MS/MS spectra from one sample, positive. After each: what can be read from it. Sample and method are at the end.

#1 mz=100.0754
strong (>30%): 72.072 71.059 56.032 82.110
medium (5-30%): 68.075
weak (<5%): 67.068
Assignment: Tentative composition C5H10NO+. Some main peaks are unassigned, so the spectrum may be mixed. RT = 8.7 min

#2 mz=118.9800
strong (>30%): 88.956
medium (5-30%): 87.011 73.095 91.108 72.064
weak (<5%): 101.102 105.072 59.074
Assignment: Likely inorganic or metal-containing ion. Confidence 0.80. RT = 8.6 min

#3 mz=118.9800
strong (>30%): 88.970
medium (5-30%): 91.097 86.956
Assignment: Likely inorganic or metal-containing ion. Confidence 0.65. RT = 8.7 min

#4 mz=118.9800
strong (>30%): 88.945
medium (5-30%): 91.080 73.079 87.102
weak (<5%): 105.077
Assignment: Likely inorganic or metal-containing ion. This scan alone may not settle the call. Confidence 0.78. RT = 8.7 min

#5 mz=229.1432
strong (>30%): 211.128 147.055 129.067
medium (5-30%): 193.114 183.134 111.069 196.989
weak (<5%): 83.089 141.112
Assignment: Tentative composition C12H21O4+. This scan alone may not settle the call. Some main peaks are unassigned, so the spectrum may be mixed. RT = 9.0 min

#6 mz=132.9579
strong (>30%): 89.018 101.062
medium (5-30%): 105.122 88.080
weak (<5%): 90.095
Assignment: Likely inorganic or metal-containing ion. This scan alone may not settle the call. Confidence 0.59. RT = 9.0 min

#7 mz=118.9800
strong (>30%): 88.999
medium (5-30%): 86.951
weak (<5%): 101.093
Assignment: Likely inorganic or metal-containing ion. This scan alone may not settle the call. Confidence 0.78. RT = 8.7 min

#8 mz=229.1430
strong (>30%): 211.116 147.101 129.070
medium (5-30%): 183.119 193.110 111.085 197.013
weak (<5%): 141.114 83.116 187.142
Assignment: Tentative composition C12H21O4+. This scan alone may not settle the call. Some main peaks are unassigned, so the spectrum may be mixed. RT = 8.9 min

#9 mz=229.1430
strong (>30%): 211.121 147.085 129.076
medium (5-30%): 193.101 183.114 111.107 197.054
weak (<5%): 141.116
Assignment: Tentative composition C12H21O4+. This scan alone may not settle the call. Some main peaks are unassigned, so the spectrum may be mixed. RT = 9.0 min

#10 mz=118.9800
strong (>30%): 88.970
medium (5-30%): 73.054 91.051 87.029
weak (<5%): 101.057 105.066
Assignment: Likely inorganic or metal-containing ion. Confidence 0.80. RT = 8.7 min

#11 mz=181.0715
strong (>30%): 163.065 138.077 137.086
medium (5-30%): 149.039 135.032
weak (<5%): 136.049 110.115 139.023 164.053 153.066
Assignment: The ion is C7H9N4O2+. This scan alone may not settle the call. Some main peaks are unassigned, so the spectrum may be mixed. RT = 8.6 min

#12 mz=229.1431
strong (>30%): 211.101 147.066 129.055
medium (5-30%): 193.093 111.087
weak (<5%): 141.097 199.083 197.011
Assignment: The ion is C12H21O4+. This scan alone may not settle the call. Some main peaks are unassigned, so the spectrum may be mixed. RT = 8.6 min

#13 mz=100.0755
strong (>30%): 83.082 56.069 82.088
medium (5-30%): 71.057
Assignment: Tentative composition C5H10NO+. Some main peaks are unassigned, so the spectrum may be mixed. RT = 8.6 min

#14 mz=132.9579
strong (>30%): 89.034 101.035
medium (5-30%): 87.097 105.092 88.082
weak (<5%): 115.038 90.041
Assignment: Likely inorganic or metal-containing ion. This scan alone may not settle the call. Confidence 0.60. RT = 8.6 min

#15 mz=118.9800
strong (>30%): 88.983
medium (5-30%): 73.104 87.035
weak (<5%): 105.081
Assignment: Likely inorganic or metal-containing ion. This scan alone may not settle the call. Confidence 0.78. RT = 8.6 min

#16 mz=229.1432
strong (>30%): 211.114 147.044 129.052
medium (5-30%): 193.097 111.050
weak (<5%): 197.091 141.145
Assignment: Tentative composition C12H21O4+. This scan alone may not settle the call. Some main peaks are unassigned, so the spectrum may be mixed. RT = 8.7 min

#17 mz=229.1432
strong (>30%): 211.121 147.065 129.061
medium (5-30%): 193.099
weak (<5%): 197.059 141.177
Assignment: The ion is C12H21O4+. This scan alone may not settle the call. Some main peaks are unassigned, so the spectrum may be mixed. RT = 8.7 min

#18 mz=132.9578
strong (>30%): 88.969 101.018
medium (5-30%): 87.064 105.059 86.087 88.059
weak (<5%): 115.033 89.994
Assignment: Likely inorganic or metal-containing ion. This scan alone may not settle the call. Confidence 0.68. RT = 8.9 min

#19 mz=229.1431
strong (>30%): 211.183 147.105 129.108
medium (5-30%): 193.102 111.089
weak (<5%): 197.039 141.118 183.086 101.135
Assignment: Tentative composition C12H21O4+. This scan alone may not settle the call. Some main peaks are unassigned, so the spectrum may be mixed. RT = 8.7 min

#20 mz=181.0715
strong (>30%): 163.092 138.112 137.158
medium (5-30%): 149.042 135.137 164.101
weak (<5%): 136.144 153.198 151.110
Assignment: The ion is C7H9N4O2+. This scan alone may not settle the call. Some main peaks are unassigned, so the spectrum may be mixed. RT = 8.7 min

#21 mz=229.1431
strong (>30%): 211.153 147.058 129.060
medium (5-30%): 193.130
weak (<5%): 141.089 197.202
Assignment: The ion is C12H21O4+. This scan alone may not settle the call. Some main peaks are unassigned, so the spectrum may be mixed. RT = 8.6 min

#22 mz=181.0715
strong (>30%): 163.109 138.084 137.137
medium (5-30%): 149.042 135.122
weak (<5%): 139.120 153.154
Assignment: The ion is C7H9N4O2+. This scan alone may not settle the call. Some main peaks are unassigned, so the spectrum may be mixed. RT = 8.6 min

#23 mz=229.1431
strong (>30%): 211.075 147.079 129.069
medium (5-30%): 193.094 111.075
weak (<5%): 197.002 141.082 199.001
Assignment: Tentative composition C12H21O4+. This scan alone may not settle the call. Some main peaks are unassigned, so the spectrum may be mixed. RT = 8.7 min

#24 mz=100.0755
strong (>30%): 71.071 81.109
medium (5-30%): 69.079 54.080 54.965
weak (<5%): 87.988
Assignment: Tentative composition C5H10NO+. Some main peaks are unassigned, so the spectrum may be mixed. RT = 8.7 min

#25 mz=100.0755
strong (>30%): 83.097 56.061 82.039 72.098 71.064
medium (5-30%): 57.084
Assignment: Tentative composition C5H10NO+. This scan alone may not settle the call. Some main peaks are unassigned, so the spectrum may be mixed. RT = 8.7 min

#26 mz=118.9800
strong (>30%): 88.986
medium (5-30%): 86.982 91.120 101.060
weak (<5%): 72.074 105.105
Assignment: Likely inorganic or metal-containing ion. This scan alone may not settle the call. Confidence 0.78. RT = 9.0 min

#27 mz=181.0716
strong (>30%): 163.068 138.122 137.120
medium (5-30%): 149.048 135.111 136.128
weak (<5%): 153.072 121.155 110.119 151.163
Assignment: Tentative composition C7H9N4O2+. This scan alone may not settle the call. Some main peaks are unassigned, so the spectrum may be mixed. RT = 8.6 min

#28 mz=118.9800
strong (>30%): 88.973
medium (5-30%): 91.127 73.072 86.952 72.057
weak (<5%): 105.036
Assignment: Likely inorganic or metal-containing ion. This scan alone may not settle the call. Confidence 0.78. RT = 8.7 min

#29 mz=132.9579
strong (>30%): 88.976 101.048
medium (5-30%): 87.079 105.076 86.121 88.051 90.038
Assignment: Likely inorganic or metal-containing ion. This scan alone may not settle the call. Confidence 0.72. RT = 9.0 min

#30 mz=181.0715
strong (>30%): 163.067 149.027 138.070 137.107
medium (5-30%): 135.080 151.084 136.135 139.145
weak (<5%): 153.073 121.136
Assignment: Tentative composition C7H9N4O2+. This scan alone may not settle the call. Some main peaks are unassigned, so the spectrum may be mixed. RT = 8.7 min

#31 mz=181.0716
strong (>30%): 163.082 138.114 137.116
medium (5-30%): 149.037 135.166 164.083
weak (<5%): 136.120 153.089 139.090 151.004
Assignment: The ion is C7H9N4O2+. This scan alone may not settle the call. Some main peaks are unassigned, so the spectrum may be mixed. RT = 8.7 min

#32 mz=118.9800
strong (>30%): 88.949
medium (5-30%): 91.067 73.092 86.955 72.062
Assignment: Likely inorganic or metal-containing ion. This scan alone may not settle the call. Confidence 0.78. RT = 8.7 min

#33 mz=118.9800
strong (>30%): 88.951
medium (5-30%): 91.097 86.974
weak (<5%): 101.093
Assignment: Likely inorganic or metal-containing ion. This scan alone may not settle the call. Confidence 0.78. RT = 8.6 min

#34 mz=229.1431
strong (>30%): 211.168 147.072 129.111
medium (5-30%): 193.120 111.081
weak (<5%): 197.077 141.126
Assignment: Tentative composition C12H21O4+. This scan alone may not settle the call. Some main peaks are unassigned, so the spectrum may be mixed. RT = 8.7 min

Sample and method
Source: Homo sapiens
Instrument: LTQ Orbitrap Velos (Thermo Scientific)
Study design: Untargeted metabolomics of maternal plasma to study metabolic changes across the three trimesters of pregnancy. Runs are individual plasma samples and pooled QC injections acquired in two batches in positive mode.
Sample metadata: material: maternal plasma
Project: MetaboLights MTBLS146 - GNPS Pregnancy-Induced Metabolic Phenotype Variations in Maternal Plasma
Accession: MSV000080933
